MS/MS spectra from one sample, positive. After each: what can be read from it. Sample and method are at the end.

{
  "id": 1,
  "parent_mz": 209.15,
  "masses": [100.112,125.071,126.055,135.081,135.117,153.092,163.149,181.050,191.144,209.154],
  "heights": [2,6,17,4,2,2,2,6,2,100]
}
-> Small ions: 100.112 C6H14N+. No formula scored well. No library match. Retention time: 459 s.

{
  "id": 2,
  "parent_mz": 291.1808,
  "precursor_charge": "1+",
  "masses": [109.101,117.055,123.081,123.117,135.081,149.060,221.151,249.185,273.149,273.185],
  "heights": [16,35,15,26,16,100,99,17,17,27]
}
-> Small ions: 123.117 C9H15+, 117.055 C5H9O3+, 109.101 C8H13+. No formula scored well. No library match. Retention time: 464 s.

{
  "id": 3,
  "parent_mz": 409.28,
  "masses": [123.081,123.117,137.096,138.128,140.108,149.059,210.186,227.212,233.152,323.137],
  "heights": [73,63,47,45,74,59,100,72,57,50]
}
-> Small ions: 140.108 C8H14NO+, 138.128 C9H16N+, 137.096 C9H13O+, 123.117 C9H15+. No formula scored well. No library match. Retention time: 475 s.

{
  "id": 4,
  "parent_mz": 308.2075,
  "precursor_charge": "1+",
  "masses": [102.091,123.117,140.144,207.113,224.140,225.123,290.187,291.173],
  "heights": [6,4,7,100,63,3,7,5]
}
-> Small ions: 140.144 C9H18N+. No formula scored well. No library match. Retention time: 480 s.

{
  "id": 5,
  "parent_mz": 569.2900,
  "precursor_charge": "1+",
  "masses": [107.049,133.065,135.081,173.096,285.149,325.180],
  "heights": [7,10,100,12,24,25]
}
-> No formula scored well. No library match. Retention time: 504 s.

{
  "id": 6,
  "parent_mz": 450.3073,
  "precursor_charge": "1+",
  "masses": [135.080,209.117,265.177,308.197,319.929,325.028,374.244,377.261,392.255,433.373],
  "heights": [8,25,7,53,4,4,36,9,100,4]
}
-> No formula scored well. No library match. Retention time: 513 s.

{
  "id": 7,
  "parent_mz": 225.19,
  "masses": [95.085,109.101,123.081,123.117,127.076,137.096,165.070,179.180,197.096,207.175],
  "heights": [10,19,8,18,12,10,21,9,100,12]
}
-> No formula scored well. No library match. Retention time: 520 s.

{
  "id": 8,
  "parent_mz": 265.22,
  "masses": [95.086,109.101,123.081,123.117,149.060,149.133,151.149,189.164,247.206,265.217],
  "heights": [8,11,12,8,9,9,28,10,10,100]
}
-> No formula scored well. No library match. Retention time: 521 s.

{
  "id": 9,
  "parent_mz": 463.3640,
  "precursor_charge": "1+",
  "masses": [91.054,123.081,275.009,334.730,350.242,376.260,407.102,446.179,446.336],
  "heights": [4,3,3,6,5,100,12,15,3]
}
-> No formula scored well. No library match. Retention time: 523 s.

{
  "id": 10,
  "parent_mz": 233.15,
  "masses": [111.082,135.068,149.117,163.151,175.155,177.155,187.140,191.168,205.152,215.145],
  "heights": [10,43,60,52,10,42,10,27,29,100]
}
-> Small ions: 149.117 C7H17O3+. No formula scored well. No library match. Retention time: 526 s.

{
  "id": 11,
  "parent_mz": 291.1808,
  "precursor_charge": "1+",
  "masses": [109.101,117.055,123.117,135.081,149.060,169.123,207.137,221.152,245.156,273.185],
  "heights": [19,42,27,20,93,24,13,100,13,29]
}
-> Small ions: 123.117 C9H15+, 117.055 C5H9O3+, 109.101 C8H13+. No formula scored well. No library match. Retention time: 527 s.

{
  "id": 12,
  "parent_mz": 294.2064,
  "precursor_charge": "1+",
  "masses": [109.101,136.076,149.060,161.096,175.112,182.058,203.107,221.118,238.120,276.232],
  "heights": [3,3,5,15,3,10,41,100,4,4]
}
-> No formula scored well. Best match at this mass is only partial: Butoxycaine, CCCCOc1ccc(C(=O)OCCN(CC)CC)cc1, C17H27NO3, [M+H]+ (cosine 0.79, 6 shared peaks). Retention time: 529 s.

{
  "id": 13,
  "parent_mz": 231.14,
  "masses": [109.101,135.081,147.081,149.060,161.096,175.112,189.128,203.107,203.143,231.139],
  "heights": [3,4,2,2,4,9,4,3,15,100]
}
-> Small ions: 135.081 C9H11O+, 109.101 C8H13+. No formula scored well. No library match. Retention time: 542 s.

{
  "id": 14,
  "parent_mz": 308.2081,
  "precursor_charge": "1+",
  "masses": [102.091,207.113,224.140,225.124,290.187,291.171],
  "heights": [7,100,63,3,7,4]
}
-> No formula scored well. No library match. Retention time: 543 s.

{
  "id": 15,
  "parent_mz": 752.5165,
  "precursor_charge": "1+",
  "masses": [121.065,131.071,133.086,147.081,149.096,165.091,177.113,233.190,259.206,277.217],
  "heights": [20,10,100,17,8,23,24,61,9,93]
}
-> Small ions: 133.086 C6H13O3+, 131.071 C6H11O3+. No formula scored well. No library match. Retention time: 548 s.

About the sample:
Sample origin: Homo sapiens
Instrument: LTQ Orbitrap Velos
Treatment: mock infection
Material: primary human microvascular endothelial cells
Extract: MPLEx chloroform phase (lipids)
Method: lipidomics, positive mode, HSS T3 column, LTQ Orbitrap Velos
Time: 36 h
Title: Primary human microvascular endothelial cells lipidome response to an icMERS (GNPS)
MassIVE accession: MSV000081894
